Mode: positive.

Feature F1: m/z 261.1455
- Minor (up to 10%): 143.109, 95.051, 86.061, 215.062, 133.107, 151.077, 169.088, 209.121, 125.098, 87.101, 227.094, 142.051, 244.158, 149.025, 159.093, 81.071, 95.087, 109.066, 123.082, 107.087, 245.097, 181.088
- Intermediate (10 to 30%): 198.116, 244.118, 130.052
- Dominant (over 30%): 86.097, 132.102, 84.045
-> [M+H]+ of C11H20N2O5; a weak lead is gamma-Glutamylleucine, CC(C)CC(NC(=O)CCC(N)C(=O)O)C(=O)O or something close to it. A better scan would help confirm this. (p = 0.53). Observed at 1.2 min.
Ranked candidates for C11H20N2O5 [M+H]+: gamma-Glutamylleucine, CC(C)CC(NC(=O)CCC(N)C(=O)O)C(=O)O, p=0.18 | gamma-Glu-Ile, CCC(C)C(NC(=O)CCC(N)C(=O)O)C(=O)O, p=0.06 | none of these, p=0.76

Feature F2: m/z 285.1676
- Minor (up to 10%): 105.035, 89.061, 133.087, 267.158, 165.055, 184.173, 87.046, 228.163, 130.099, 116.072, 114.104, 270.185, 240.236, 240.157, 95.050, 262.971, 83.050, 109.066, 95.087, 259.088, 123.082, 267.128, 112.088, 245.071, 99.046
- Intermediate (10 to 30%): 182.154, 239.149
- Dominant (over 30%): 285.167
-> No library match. No formula scored well. Neutral losses: H2O to 267.158. Fragments with one fitting formula: 133.087 C6H13O3+. Observed at 1.2 min.

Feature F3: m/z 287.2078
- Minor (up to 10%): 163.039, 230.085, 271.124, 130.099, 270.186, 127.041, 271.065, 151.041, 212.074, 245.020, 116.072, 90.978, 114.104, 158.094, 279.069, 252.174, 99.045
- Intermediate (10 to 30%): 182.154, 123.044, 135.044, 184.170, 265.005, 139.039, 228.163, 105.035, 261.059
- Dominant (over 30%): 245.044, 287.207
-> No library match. No formula scored well. Observed at 1.1 min.

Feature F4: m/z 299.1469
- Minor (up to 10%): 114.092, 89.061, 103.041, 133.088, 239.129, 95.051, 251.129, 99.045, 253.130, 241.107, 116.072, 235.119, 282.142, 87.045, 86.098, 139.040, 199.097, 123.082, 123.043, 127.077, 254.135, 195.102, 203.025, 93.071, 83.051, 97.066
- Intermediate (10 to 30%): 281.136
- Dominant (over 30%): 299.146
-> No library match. No formula scored well. Neutral losses: H2O to 281.136. Fragments with one fitting formula: 114.092 C6H12NO+. Observed at 1.2 min.

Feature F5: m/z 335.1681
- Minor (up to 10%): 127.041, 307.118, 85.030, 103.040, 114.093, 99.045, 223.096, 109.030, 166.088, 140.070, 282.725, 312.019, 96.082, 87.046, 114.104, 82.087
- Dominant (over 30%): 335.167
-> Ion formula C13H28NaO8+; adduct and structure open. Another ion of the same compound would help confirm this. Observed at 1.1 min.

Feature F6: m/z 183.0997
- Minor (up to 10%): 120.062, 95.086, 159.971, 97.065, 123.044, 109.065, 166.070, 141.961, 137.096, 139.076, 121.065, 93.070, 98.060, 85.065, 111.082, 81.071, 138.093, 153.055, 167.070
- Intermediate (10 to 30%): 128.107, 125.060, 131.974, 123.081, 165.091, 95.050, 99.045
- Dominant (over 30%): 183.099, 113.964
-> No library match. No formula scored well. Fragments with one fitting formula: 153.055 C8H9O3+, 125.060 C7H9O2+, 123.044 C7H7O2+, 109.065 C7H9O+, 85.065 C5H9O+. Observed at 1.1 min.

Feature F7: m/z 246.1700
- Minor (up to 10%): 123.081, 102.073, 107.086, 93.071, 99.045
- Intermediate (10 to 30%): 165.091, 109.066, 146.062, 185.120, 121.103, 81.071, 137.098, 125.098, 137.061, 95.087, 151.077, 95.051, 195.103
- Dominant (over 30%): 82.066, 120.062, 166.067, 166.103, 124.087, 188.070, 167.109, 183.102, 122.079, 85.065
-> Main product ions: 183.102 C10H15O3+, 165.091 C10H13O2+, 85.065 C5H9O+. Ion formula probably C12H24NO4+. Some main peaks are unassigned, so the spectrum may be mixed. Observed at 1.4 min.

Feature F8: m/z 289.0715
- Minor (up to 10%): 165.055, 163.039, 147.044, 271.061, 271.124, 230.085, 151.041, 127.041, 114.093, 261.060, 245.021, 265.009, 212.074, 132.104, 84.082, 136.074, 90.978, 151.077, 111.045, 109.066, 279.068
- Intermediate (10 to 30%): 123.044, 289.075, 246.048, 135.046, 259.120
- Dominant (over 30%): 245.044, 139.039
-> Ion formula probably C15H13O6+. A better scan would help confirm this. (p = 0.66). Observed at 1.1 min.
Ranked candidates for C15H12O6 [M+H]+: 2-(3,4-dihydroxyphenyl)-2H-chromene-3,5,7-triol, OC1=Cc2c(O)cc(O)cc2OC1c1ccc(O)c(O)c1, p=0.08 | Oc1ccc2c(c1)OC1c3c(O)cc(O)cc3OC2C1O, p=0.04 | 2-(2,6-dihydroxyphenyl)-5,7-dihydroxy-4H-chromen-3-one, O=C1Cc2c(O)cc(O)cc2OC1c1c(O)cccc1O, p=0.03 | none of these, p=0.85

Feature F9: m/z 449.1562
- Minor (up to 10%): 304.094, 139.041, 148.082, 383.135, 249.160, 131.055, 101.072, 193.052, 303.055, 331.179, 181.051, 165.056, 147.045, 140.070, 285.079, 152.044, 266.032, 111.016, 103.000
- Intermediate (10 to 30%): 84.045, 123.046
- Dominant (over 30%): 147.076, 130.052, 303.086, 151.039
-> Fragment formulas: 303.086 C16H15O6+, 151.039 C8H7O3+, 147.076 C5H11N2O3+, 84.045 C4H6NO+. C21H25N2O9+; most likely C21H24N2O9 as [M+H]+. No structure assigned. (p = 0.88). Observed at 1.3 min.
Ranked candidates for C21H24N2O9 [M+H]+: NC(=O)CCC(NCc1c(O)cc(O)c2c1OC(c1ccc(O)c(O)c1)C(O)C2)C(=O)O (in silico), p=0.15 | none of these, p=0.85

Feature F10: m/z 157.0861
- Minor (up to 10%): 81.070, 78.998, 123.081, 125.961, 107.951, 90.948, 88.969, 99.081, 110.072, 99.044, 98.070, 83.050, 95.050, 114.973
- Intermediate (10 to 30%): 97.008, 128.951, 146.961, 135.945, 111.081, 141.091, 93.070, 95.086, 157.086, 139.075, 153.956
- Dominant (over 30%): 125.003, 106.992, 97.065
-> C8H13O3+; most likely C8H12O3 as [M+H]+. No structure assigned. Some main peaks are unassigned, so the spectrum may be mixed. Observed at 1.3 min.

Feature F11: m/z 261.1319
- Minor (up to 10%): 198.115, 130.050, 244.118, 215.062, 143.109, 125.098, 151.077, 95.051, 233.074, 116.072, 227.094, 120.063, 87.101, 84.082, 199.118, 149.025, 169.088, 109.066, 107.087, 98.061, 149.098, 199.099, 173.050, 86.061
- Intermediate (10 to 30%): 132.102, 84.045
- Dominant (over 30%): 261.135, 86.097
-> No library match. No formula scored well. Fragments with one fitting formula: 132.102 C6H14NO2+, 86.097 C5H12N+, 84.045 C4H6NO+. Observed at 1.2 min.

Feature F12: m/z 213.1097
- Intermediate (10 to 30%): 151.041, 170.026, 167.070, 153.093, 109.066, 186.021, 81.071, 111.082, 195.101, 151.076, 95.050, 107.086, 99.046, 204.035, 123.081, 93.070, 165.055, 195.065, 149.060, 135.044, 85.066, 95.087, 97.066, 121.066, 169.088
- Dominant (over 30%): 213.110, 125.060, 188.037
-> Peaks explained: 125.060 C7H9O2+, 107.086 C8H11+, 95.050 C6H7O+, 81.071 C6H9+. Ion formula probably C9H18NaO4+. Some main peaks are unassigned, so the spectrum may be mixed. Observed at 1.1 min.

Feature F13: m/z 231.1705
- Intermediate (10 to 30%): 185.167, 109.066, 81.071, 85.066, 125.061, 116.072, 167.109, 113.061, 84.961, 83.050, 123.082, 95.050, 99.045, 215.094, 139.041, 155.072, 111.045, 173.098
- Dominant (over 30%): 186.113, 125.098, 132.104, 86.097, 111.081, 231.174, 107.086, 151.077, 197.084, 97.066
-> Ion formula C11H23N2O3+; adduct and structure open. A better scan would help confirm this. Observed at 1.2 min.

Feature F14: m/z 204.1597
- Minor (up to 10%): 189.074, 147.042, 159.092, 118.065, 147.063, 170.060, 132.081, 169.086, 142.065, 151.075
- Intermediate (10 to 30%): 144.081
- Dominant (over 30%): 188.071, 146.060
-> Ion formula probably C10H22NO3+. A better scan would help confirm this. Some main peaks are unassigned, so the spectrum may be mixed. Observed at 1.2 min.

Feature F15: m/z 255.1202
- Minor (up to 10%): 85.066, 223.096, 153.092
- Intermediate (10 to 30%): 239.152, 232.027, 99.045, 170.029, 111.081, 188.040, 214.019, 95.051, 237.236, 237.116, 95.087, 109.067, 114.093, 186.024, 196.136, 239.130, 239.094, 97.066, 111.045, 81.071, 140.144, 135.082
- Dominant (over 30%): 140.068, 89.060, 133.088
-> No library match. No formula scored well. Fragments with one fitting formula: 111.081 C7H11O+, 99.045 C5H7O2+, 89.060 C4H9O2+. Observed at 1.1 min.

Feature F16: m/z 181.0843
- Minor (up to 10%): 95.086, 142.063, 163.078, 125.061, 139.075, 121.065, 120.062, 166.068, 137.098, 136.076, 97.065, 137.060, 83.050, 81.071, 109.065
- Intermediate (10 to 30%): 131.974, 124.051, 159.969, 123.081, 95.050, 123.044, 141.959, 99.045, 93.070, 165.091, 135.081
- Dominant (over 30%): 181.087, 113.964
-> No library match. No formula scored well. Fragments with one fitting formula: 135.081 C9H11O+, 125.061 C7H9O2+, 124.051 C5H6N3O+, 123.044 C7H7O2+, 121.065 C8H9O+, 99.045 C5H7O2+, 97.065 C6H9O+, 95.086 C7H11+. Observed at 1.2 min.

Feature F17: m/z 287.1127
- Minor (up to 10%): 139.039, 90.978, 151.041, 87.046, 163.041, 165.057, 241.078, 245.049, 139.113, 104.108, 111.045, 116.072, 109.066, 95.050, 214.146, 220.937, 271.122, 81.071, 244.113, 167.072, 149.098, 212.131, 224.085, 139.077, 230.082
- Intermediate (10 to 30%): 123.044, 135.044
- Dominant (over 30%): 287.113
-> Ion formula probably C13H19O7+. A better scan would help confirm this. Observed at 1.4 min.

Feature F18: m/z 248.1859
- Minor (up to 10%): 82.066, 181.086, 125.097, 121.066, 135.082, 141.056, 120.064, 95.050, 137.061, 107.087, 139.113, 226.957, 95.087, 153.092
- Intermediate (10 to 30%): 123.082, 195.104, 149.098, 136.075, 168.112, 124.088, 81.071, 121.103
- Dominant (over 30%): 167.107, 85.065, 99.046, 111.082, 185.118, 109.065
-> Peaks explained: 185.118 C10H17O3+, 167.107 C10H15O2+, 109.065 C7H9O+, 95.050 C6H7O+, 85.065 C5H9O+, 81.071 C6H9+. C12H26NO4+; most likely C12H22O4 as [M+NH4]+. No structure assigned. (p = 0.82). Observed at 1.3 min.

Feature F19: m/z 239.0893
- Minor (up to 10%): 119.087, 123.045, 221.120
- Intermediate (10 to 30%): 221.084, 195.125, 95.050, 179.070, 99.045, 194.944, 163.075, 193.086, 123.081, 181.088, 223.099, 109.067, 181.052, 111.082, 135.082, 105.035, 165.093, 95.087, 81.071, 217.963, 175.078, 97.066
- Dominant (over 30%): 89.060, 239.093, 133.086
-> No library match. No formula scored well. Fragments with one fitting formula: 133.086 C6H13O3+, 99.045 C5H7O2+, 95.050 C6H7O+, 89.060 C4H9O2+. Observed at 1.2 min.

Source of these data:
Listed for the study as a whole: Homo sapiens, environmental samples
MS platform: Orbitrap (Q-Exactive)
Study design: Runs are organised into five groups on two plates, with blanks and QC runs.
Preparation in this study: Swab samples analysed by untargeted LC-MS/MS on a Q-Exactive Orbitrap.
Material: swab
